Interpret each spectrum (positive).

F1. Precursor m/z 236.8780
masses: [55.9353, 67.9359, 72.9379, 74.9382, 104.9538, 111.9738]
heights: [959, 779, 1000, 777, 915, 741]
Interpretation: Reads as inorganic or metal-containing ion. Estimated probability 0.65. Eluted at 1.0 min. Energy setting: 60.

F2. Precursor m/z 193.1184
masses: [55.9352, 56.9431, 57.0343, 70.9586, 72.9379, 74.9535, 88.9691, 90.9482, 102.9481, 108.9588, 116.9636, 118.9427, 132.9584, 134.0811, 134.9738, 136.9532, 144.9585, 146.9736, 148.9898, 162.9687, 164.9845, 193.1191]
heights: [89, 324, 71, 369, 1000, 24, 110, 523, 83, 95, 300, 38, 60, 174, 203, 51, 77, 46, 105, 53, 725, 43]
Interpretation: Tentative composition C7H17N2O4+. Another ion of the same compound would help confirm this. Some main peaks are unassigned, so the spectrum may be mixed. The spectrum may be mixed. Eluted at 1.6 min. Energy setting: 60.

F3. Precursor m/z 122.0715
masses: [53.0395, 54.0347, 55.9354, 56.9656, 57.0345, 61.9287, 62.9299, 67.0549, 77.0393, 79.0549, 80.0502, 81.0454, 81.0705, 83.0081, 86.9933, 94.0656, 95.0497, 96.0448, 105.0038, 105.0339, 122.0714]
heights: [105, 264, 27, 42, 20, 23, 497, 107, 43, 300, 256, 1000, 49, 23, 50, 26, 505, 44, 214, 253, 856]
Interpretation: Tentative composition C6H8N3+. The call may need more than this one scan. Eluted at 1.7 min. Energy setting: 60.

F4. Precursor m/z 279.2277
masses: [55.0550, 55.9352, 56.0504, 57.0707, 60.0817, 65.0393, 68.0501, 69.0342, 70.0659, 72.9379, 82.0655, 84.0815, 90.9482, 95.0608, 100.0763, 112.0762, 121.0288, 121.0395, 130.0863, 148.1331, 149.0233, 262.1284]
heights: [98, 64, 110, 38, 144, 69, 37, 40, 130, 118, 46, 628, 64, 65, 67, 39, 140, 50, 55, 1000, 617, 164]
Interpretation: Fragments with one fitting formula: 70.0659 C4H8N+. No formula scored well. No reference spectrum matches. The spectrum may be mixed. Eluted at 1.8 min. Energy setting: 60.

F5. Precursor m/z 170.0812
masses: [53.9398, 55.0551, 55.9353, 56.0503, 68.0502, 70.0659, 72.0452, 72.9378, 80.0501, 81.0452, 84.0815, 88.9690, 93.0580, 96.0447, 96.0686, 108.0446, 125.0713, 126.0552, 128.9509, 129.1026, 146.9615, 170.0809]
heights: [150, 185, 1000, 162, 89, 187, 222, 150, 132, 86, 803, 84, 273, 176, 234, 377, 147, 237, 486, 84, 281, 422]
ion: [null, "C4H7+ loss of C4H5NO3", null, "C3H6N+ loss of C5H6O3", "C4H6N+ loss of C4H6O3", "C4H8N+ loss of C4H4O3", "C3H6NO+ loss of C5H6O2", null, "C5H6N+ loss of C3H6O3", null, "C5H10N+ loss of C3H2O3", null, "C6H7N+•", "C5H6NO+ loss of C3H6O2", null, "C6H6NO+ loss of C2H6O2", null, "C6H8NO2+ loss of C2H4O", null, null, null, "precursor"]
Interpretation: Tentative composition C8H12NO3+. Estimated probability 0.54. Eluted at 1.8 min. Energy setting: 60.

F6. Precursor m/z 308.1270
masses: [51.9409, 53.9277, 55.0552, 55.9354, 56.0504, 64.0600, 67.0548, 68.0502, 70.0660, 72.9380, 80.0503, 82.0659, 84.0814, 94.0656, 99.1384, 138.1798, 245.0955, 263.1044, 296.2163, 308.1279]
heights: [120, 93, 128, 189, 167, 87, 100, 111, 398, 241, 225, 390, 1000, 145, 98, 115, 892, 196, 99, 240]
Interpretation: Fragments with one fitting formula: 94.0656 C6H8N+, 84.0814 C5H10N+, 82.0659 C5H8N+, 80.0503 C5H6N+, 68.0502 C4H6N+, 67.0548 C5H7+. No formula scored well. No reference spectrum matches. Eluted at 1.9 min. Energy setting: 60.

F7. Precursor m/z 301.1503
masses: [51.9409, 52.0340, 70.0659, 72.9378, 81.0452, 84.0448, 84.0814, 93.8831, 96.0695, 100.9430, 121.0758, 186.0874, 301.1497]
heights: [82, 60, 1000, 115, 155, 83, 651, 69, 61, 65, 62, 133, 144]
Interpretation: Fragments with one fitting formula: 84.0814 C5H10N+, 84.0448 C4H6NO+, 81.0452 C4H5N2+. No formula scored well. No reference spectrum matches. Eluted at 1.9 min. Energy setting: 60.

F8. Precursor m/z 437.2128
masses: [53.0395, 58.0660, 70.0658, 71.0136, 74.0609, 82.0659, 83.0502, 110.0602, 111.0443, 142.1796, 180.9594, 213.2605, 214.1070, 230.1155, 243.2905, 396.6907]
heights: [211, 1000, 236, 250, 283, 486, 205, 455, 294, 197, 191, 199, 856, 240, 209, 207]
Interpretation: Fragments with one fitting formula: 111.0443 C6H7O2+, 110.0602 C6H8NO+, 82.0659 C5H8N+, 70.0658 C4H8N+. No formula scored well. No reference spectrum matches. Eluted at 2.0 min. Energy setting: 60.

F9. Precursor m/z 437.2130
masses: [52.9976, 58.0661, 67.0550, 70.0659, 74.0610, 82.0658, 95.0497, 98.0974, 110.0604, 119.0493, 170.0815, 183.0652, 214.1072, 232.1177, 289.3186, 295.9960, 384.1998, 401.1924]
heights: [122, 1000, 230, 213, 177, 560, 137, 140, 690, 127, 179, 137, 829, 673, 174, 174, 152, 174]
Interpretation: Fragments with one fitting formula: 170.0815 C8H12NO3+, 119.0493 C8H7O+, 110.0604 C6H8NO+, 95.0497 C6H7O+, 82.0658 C5H8N+, 70.0659 C4H8N+, 67.0550 C5H7+. No formula scored well. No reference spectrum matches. Eluted at 2.5 min. Energy setting: 60.

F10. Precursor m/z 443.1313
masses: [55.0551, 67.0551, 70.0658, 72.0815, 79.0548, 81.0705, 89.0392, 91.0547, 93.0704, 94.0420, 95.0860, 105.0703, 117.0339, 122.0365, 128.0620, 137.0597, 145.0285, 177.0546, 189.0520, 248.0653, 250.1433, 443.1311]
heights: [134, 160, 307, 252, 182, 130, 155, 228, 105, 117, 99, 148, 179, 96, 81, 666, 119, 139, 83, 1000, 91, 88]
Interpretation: Fragments with one fitting formula: 105.0703 C8H9+, 95.0860 C7H11+, 93.0704 C7H9+, 91.0547 C7H7+, 89.0392 C7H5+, 81.0705 C6H9+, 79.0548 C6H7+, 72.0815 C4H10N+, 70.0658 C4H8N+. No formula scored well. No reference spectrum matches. Eluted at 3.9 min. Energy setting: 60.

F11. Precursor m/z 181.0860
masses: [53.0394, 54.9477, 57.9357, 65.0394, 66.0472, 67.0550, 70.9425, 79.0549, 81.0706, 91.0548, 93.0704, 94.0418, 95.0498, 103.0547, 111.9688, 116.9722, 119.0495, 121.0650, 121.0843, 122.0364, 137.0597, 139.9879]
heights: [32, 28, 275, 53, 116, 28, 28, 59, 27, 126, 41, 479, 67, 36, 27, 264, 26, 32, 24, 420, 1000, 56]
ion: [null, null, null, "C5H5+ loss of C5H8O3", null, null, null, "C6H7+ loss of C4H6O3", null, "C7H7+ loss of C3H6O3", "C7H9+ loss of C3H4O3", "C6H6O+•", "C6H7O+ loss of C4H6O2", null, null, null, null, null, null, "C7H6O2+•", "C8H9O2+ loss of C2H4O", null]
Interpretation: Tentatively COc1cc(CCC=O)ccc1O (C10H12O3, [M+H]+). Estimated probability 0.65. Eluted at 4.1 min. Energy setting: 60.
Candidates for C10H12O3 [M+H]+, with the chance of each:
- 0.65 COc1cc(CCC=O)ccc1O
- 0.04 2-methoxy-4-[(oxiran-2-yl)methyl]phenol, COc1cc(CC2CO2)ccc1O
- 0.31 not listed

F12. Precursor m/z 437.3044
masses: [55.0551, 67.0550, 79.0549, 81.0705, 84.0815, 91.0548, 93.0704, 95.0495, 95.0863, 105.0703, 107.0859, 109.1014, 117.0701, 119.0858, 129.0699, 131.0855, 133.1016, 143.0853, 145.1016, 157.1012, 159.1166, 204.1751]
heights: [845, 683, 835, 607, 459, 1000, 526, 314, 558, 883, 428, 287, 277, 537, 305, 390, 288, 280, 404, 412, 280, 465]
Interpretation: Fragments with one fitting formula: 145.1016 C11H13+, 133.1016 C10H13+, 119.0858 C9H11+, 117.0701 C9H9+, 109.1014 C8H13+, 107.0859 C8H11+, 105.0703 C8H9+, 95.0863 C7H11+, 95.0495 C6H7O+, 93.0704 C7H9+, 91.0548 C7H7+, 84.0815 C5H10N+, 81.0705 C6H9+, 79.0549 C6H7+. No formula scored well. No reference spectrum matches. Eluted at 4.5 min. Energy setting: 60.

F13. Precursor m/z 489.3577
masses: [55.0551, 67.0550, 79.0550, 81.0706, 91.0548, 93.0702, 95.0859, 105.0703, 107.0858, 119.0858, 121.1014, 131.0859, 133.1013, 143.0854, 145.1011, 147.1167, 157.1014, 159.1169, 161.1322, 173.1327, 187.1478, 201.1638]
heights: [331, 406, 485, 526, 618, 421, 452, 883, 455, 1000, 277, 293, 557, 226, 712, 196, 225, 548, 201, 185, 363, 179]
ion: ["C4H7+", "C5H7+", "C6H7+", "C6H9+", "C7H7+", "C7H9+", "C7H11+", "C8H9+", "C8H11+", "C9H11+", "C9H13+", "C10H11+", "C10H13+", "C11H11+", "C11H13+", "C11H15+", "C12H13+", "C12H15+", "C12H17+", "C13H17+", null, "C15H21+"]
Interpretation: C30H49O5+; most likely C30H48O5 as [M+H]+. No structure assigned. Estimated probability 0.94. Eluted at 5.1 min. Energy setting: 60.
Candidates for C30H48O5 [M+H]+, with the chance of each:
- 0.11 euscaphic acid, CC1CCC2(C(=O)O)CCC3(C)C(=CCC4C5(C)CC(O)C(O)C(C)(C)C5CCC43C)C2C1(C)O
- 0.09 Asiatic Acid, CC1CCC2(C(=O)O)CCC3(C)C(=CCC4C5(C)CC(O)C(O)C(C)(CO)C5CCC43C)C2C1C
- 0.05 CC1CC(C(=O)O)C2CCC3(C)C(=CCC4C5(C)CC(O)C(O)C(C)(CO)C5CCC43C)C2C1C
- 0.03 CC1CCC2(C(=O)O)CCC3(C)C(=CCC4C5(C)CCC(O)(O)C(C)(CO)C5CCC43C)C2C1C
- 0.03 arjunic acid, CC1(C)CCC2(C(=O)O)CCC3(C)C(=CCC4C5(C)CC(O)C(O)C(C)(C)C5CCC43C)C2C1O
- 0.69 not listed

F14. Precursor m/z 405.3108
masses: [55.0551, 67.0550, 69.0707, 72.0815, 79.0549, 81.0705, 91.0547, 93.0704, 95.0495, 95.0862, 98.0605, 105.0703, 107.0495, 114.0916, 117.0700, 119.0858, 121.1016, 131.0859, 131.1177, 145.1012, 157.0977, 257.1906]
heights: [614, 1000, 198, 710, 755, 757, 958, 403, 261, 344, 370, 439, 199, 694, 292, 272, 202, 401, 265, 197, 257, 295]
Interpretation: Fragments with one fitting formula: 157.0977 C7H13N2O2+, 131.0859 C10H11+, 121.1016 C9H13+, 119.0858 C9H11+, 117.0700 C9H9+, 114.0916 C6H12NO+, 107.0495 C7H7O+, 105.0703 C8H9+, 98.0605 C5H8NO+, 95.0862 C7H11+, 95.0495 C6H7O+, 93.0704 C7H9+, 91.0547 C7H7+, 81.0705 C6H9+, 79.0549 C6H7+, 72.0815 C4H10N+. No formula scored well. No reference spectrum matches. Eluted at 5.3 min. Energy setting: 60.

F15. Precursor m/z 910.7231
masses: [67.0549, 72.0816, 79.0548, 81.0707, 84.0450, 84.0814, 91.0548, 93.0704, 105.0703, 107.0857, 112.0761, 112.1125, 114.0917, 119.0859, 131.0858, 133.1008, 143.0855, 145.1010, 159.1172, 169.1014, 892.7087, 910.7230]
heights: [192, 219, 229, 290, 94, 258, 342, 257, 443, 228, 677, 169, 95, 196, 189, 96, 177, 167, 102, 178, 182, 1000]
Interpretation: Fragments with one fitting formula: 169.1014 C13H13+, 159.1172 C12H15+, 131.0858 C10H11+, 119.0859 C9H11+, 114.0917 C6H12NO+, 112.1125 C7H14N+, 112.0761 C6H10NO+, 107.0857 C8H11+, 105.0703 C8H9+, 93.0704 C7H9+, 91.0548 C7H7+, 84.0814 C5H10N+, 84.0450 C4H6NO+, 79.0548 C6H7+, 67.0549 C5H7+. No formula scored well. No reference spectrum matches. Eluted at 5.4 min. Energy setting: 60.

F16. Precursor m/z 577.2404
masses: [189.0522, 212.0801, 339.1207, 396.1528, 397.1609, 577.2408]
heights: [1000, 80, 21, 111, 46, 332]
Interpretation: No formula scored well. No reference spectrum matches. Eluted at 5.4 min. Energy setting: 60.

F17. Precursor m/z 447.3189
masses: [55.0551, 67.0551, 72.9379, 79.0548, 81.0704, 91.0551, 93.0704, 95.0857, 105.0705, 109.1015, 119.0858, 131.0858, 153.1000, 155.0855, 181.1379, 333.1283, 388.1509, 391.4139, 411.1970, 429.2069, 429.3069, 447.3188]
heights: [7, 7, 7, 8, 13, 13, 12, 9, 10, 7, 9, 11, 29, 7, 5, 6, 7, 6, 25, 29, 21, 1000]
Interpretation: Fragments with one fitting formula: 131.0858 C10H11+, 119.0858 C9H11+, 109.1015 C8H13+, 105.0705 C8H9+, 95.0857 C7H11+, 93.0704 C7H9+, 81.0704 C6H9+, 79.0548 C6H7+. No formula scored well. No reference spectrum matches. Eluted at 5.7 min. Energy setting: 60.

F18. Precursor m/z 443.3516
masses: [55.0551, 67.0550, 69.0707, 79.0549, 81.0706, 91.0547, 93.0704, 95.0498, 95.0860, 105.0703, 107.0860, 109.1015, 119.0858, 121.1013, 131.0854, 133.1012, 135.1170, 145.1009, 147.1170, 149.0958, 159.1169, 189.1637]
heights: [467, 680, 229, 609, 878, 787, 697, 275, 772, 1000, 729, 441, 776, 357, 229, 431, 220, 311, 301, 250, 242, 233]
ion: ["C4H7+", "C5H7+", "C5H9+", "C6H7+", "C6H9+", "C7H7+", "C7H9+", "C6H7O+", "C7H11+", "C8H9+", "C8H11+", "C8H13+", "C9H11+", "C9H13+", "C10H11+", "C10H13+", "C10H15+", "C11H13+", "C11H15+", "C10H13O+", "C12H15+", "C14H21+"]
Interpretation: C29H47O3+; most likely C29H46O3 as [M+H]+. No structure assigned. Estimated probability 0.88. The spectrum may be mixed. Eluted at 6.2 min. Energy setting: 60.

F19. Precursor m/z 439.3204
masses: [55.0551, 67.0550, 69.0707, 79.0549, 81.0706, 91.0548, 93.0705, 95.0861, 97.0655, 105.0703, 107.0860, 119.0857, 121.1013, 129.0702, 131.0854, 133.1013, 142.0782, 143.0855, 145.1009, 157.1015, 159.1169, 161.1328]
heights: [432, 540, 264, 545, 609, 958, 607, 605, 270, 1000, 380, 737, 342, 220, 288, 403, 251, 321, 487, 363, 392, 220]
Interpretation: Fragments with one fitting formula: 161.1328 C12H17+, 157.1015 C12H13+, 133.1013 C10H13+, 129.0702 C10H9+, 121.1013 C9H13+, 119.0857 C9H11+, 107.0860 C8H11+, 105.0703 C8H9+, 97.0655 C6H9O+, 95.0861 C7H11+, 93.0705 C7H9+, 91.0548 C7H7+, 81.0706 C6H9+, 79.0549 C6H7+. No formula scored well. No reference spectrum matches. Eluted at 6.3 min. Energy setting: 60.

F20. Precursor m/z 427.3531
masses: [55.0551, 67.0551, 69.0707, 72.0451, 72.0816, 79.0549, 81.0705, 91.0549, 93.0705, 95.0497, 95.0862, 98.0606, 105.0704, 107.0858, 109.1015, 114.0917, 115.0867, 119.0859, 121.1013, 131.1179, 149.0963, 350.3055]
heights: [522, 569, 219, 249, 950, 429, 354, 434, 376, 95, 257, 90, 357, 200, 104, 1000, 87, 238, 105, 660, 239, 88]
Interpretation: Fragments with one fitting formula: 149.0963 C10H13O+, 121.1013 C9H13+, 119.0859 C9H11+, 115.0867 C5H11N2O+, 114.0917 C6H12NO+, 109.1015 C8H13+, 107.0858 C8H11+, 105.0704 C8H9+, 98.0606 C5H8NO+, 95.0862 C7H11+, 95.0497 C6H7O+, 93.0705 C7H9+, 91.0549 C7H7+, 81.0705 C6H9+, 79.0549 C6H7+, 72.0451 C3H6NO+. No formula scored well. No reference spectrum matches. Eluted at 6.5 min. Energy setting: 60.

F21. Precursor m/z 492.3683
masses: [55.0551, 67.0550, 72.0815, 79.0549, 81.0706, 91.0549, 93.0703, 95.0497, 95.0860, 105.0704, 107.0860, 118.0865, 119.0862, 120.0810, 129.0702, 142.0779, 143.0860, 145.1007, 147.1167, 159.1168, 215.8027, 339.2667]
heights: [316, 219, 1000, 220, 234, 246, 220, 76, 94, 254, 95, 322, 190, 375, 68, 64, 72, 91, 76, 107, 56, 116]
ion: ["C4H7+", "C5H7+", "C4H10N+", "C6H7+", "C6H9+", "C7H7+", "C7H9+", "C6H7O+", "C7H11+", "C8H9+", "C8H11+", "C5H12NO2+", "C9H11+", "C8H10N+", "C10H9+", null, "C11H11+", null, "C11H15+", "C12H15+", null, null]
Interpretation: [M+H]+ of C29H49NO5; a weak lead is Val-UDCA, CC(C)C(NC(=O)CCC(C)C1CCC2C3C(O)CC4CC(O)CCC4(C)C3CCC12C)C(=O)O or something close to it. Likely class: Steroids and steroid derivatives. Estimated probability 0.68. Eluted at 7.0 min. Energy setting: 60.

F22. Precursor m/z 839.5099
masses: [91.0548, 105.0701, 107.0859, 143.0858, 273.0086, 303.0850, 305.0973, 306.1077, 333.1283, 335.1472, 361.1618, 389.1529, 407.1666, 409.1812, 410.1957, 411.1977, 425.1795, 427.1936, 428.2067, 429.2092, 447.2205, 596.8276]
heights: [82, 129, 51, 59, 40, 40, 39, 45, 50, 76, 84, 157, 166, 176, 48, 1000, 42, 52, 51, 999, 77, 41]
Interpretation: Fragments with one fitting formula: 143.0858 C11H11+, 107.0859 C8H11+, 105.0701 C8H9+, 91.0548 C7H7+. No formula scored well. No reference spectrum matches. Eluted at 7.2 min. Energy setting: 60.

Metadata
Species: Rattus norvegicus
Acquired on: Thermo Q Exactive Orbitrap
Treatment: Rhododendron molle extract
Dose: 0.315 g/kg body weight
Material: feces
Time: 2 weeks
Health: CCl4-induced liver fibrosis
Sample: concentration: 0.315g/kg (body weight)
Data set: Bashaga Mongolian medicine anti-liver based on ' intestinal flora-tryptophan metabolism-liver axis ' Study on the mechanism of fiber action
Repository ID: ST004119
